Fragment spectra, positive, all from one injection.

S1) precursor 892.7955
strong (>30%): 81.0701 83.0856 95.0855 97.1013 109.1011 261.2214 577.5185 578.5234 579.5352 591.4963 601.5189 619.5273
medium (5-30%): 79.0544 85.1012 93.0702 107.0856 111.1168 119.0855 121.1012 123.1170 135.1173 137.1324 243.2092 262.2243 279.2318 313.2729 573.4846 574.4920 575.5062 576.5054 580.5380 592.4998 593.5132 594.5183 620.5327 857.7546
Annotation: Tentative composition C55H106NO7+. Retention time: 12.8 min.
Fragment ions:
79.0544: C6H7+
81.0701: C6H9+
83.0856: C6H11+
85.1012: C6H13+
93.0702: C7H9+
95.0855: C7H11+
97.1013: C7H13+
107.0856: C8H11+
109.1011: C8H13+
111.1168: C8H15+
119.0855: C9H11+
121.1012: C9H13+
123.1170: C9H15+
135.1173: C10H15+
137.1324: C10H17+
261.2214: C18H29O+
279.2318: C18H31O2+
313.2729: C19H37O3+
577.5185: C37H69O4+
579.5352: C37H71O4+
591.4963: C37H67O5+
593.5132: C37H69O5+
619.5273: C39H71O5+

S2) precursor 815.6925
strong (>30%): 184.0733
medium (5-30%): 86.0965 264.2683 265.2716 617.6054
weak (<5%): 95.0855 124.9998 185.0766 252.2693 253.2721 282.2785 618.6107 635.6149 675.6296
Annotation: A weak lead: SM 42:2;O2, C47H93N2O6P, [M+H]+. What was isolated is the M+2 isotope of that ion. Estimated probability 0.59. Retention time: 12.7 min.

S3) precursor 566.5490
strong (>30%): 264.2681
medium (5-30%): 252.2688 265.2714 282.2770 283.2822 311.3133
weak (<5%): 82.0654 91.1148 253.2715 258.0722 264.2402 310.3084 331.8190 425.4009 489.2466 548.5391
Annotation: Formula candidates: C36H72NO3+, score 0.77. Top candidate: [M+H]+ of C36H71NO3. If C36H72NO3+: fragment formulas: 264.2681 C18H34N+, 252.2688 C17H34N+. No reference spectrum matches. Retention time: 12.7 min.

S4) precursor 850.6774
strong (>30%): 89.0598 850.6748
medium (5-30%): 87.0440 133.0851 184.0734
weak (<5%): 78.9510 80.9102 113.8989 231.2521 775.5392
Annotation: Fragments with one fitting formula: 89.0598 C4H9O2+, 87.0440 C4H7O2+. Possible markers: 89.0598 (polyethylene glycol unit). Formula: undetermined. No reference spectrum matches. Retention time: 12.7 min.

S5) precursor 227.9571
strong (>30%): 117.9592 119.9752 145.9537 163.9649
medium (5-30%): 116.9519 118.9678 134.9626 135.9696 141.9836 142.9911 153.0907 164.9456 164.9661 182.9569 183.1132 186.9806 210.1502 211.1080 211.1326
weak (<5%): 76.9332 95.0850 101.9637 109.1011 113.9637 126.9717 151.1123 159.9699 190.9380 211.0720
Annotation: Likely inorganic or metal-containing ion. Estimated probability 0.65. Retention time: 2.5 min.

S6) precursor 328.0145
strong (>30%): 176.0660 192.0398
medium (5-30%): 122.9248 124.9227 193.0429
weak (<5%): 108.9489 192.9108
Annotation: Formula candidates: C12H11ClN3O4S+, score 0.11. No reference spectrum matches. Retention time: 4.6 min.

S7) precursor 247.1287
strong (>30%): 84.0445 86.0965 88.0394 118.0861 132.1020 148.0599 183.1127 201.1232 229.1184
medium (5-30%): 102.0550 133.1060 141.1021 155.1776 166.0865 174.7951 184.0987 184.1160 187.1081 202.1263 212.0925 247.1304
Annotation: Ion C10H19N2O5+, likely [M+H]+ of C10H18N2O5; structure open. Likely class: Carboxylic acids and derivatives. Estimated probability 0.96. Retention time: 5.3 min.
Candidates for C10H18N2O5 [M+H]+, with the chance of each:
aspartylleucine, CC(C)CC(NC(=O)C(N)CC(=O)O)C(=O)O: 30%
Asp-Ile, CCC(C)C(NC(=O)C(N)CC(=O)O)C(=O)O: 23%
something else: 47%
Fragment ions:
84.0445: C4H6NO+ loss of C6H13NO4
86.0965: C5H12N+ loss of C5H7NO5
88.0394: C3H6NO2+ loss of C7H13NO3
102.0550: C4H8NO2+ loss of C6H11NO3
118.0861: C5H12NO2+ loss of C5H7NO3
132.1020: C6H14NO2+ loss of C4H5NO3
141.1021: C7H13N2O+ loss of C3H6O4
148.0599: C5H10NO4+ loss of C5H9NO
166.0865: C9H12NO2+ loss of CH7NO3
183.1127: C9H15N2O2+ loss of CH2O2 + H2O
187.1081: C8H15N2O3+ loss of C2H4O2
201.1232: C9H17N2O3+ loss of CH2O2
212.0925: C10H14NO4+ loss of H2O + NH3
229.1184: C10H17N2O4+ loss of H2O
247.1304: C10H19N2O5+ precursor

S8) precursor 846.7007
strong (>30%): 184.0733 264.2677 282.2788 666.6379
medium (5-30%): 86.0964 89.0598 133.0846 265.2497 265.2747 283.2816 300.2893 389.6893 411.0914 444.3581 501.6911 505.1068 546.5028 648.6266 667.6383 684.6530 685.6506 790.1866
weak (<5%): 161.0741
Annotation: Precursor loses C6H12O6 to 666.6379. Fragments with one fitting formula: 89.0598 C4H9O2+, 86.0964 C5H12N+. Formula: undetermined. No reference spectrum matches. Retention time: 12.6 min.

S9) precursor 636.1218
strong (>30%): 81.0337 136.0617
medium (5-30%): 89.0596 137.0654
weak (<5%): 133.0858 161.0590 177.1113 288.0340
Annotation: Ion C20H28N7O13P2+, likely [M+H]+ of C20H27N7O13P2; structure open. Likely class: Pyrimidine nucleotides. Estimated probability 0.95. Retention time: 5.9 min.
Candidates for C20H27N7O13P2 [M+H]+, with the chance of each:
Cc1cn(C2CC(O)C(COP(=O)(O)OC3CC(n4cnc5c(N)ncnc54)OC3COP(=O)(O)O)O2)c(=O)[nH]c1=O: 12%
Cc1cn(C2CC(OP(=O)(O)OCC3OC(n4cnc5c(N)ncnc54)CC3O)C(COP(=O)(O)O)O2)c(=O)[nH]c1=O: 3%
something else: 85%
Fragment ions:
81.0337: C5H5O+
89.0596: C4H9O2+
133.0858: C6H13O3+
136.0617: C5H6N5+

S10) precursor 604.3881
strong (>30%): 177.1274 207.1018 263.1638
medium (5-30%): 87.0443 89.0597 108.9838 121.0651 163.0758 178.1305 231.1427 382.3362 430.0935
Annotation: [M+NH4]+ of C34H50O8, probably Cc1cc(CCC(=O)OCCOCCOCCOC(=O)CCc2cc(C)c(O)c(C(C)(C)C)c2)cc(C(C)(C)C)c1O. Estimated probability 0.84. Retention time: 3.2 min.
Candidates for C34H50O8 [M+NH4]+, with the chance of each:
Cc1cc(CCC(=O)OCCOCCOCCOC(=O)CCc2cc(C)c(O)c(C(C)(C)C)c2)cc(C(C)(C)C)c1O: 84%
something else: 16%
Fragment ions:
87.0443: C4H7O2+
121.0651: C8H9O+
163.0758: C10H11O2+
177.1274: C12H17O+ from *Cc1cc(C)c(O)c(C(C)(C)C)c1
207.1018: C12H15O3+
263.1638: C16H23O3+ from *CCOC(=O)CCc1cc(C)c(O)c(C(C)(C)C)c1

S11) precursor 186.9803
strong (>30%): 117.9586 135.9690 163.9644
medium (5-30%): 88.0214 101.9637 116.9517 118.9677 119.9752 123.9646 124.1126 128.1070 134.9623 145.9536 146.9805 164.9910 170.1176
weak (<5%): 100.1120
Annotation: Likely inorganic or metal-containing ion. Estimated probability 0.80. Retention time: 3.9 min.

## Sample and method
Source: Homo sapiens
Mass spectrometer: Q Exactive
Run details: method: HILIC positive DDA Q Exactive; clinical group: cystic fibrosis; extract: methanol, then water/methanol 4:1; aspergillus reads: absent; treatment: tobramycin; material: sputum
Study: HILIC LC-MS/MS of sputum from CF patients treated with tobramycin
